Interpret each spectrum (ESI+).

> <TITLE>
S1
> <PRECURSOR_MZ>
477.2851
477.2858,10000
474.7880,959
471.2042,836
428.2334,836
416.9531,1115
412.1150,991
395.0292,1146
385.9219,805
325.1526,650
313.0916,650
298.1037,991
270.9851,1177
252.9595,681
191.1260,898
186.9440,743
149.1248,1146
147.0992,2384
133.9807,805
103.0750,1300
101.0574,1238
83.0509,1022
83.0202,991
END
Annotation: Ion formula probably C27H41O7+. This ion alone may not settle the call. tR 3.5 min.

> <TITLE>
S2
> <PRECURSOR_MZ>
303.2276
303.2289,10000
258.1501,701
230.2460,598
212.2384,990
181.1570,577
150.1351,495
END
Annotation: The ion is C18H32NaO2+. This ion alone may not settle the call. tR 5.3 min.

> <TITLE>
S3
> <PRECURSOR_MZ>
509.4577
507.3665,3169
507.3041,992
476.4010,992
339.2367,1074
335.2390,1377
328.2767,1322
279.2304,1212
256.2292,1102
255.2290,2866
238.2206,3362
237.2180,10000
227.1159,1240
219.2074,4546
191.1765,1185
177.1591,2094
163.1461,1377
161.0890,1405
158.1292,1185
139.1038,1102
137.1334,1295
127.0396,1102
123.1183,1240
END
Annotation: Ion formula probably C32H61O4+. Class: Fatty Acyls. (p = 0.70). tR 5.2 min.
Peaks: 127.0396 C6H7O3+; 137.1334 C10H17+; 163.1461 C12H19+; 191.1765 C14H23+; 219.2074 C16H27+; 237.2180 C16H29O+; 255.2290 C16H31O2+; 279.2304 C18H31O2+

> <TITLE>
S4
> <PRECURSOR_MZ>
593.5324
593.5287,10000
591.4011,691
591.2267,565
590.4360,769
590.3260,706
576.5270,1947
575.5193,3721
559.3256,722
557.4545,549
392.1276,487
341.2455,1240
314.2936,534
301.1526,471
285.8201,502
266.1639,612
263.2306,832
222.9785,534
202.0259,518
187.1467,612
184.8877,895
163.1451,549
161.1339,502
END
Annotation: Neutral losses: H2O to 575.5193. No confident formula. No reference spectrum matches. tR 5.2 min.

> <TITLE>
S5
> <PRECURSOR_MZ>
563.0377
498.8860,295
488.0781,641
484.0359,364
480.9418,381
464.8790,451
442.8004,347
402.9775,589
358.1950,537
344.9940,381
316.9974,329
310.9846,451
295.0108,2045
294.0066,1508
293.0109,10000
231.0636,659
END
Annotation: Ranked ion formulas (unconfirmed): C16H19O22+ 0.14. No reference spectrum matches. tR 2.5 min.

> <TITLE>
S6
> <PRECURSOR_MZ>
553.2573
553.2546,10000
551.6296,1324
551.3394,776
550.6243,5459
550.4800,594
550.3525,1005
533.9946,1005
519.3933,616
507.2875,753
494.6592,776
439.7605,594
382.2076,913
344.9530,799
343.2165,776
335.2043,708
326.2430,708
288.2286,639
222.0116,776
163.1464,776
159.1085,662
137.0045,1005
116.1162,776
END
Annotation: Low-mass fragments fit 116.1162 C5H14N3+. No confident formula. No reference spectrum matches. tR 5.3 min.

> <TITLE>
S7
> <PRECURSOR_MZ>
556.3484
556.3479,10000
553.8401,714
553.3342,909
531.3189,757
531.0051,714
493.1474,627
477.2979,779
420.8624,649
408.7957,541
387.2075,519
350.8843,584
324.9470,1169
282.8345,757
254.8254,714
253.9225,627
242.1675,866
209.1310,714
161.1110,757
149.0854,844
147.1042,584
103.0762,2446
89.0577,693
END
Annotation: Low-mass fragments fit 103.0762 C5H11O2+, 89.0577 C4H9O2+. Often a marker: 89.0577 (polyethylene glycol unit); isomers are possible. No confident formula. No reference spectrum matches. tR 4.1 min.

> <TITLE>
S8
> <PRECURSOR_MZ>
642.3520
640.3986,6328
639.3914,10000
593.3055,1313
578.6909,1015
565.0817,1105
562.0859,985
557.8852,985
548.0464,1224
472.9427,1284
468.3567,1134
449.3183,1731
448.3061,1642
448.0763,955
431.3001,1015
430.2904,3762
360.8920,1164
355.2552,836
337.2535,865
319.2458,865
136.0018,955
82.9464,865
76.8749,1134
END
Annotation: Ion formula probably C32H52NO12+. A better scan would help confirm this. Some main peaks are unassigned, so the spectrum may be mixed. tR 3.2 min.

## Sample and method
Organism: Homo sapiens
Instrument: maXis
Dataset: DrugMetabolism
MassIVE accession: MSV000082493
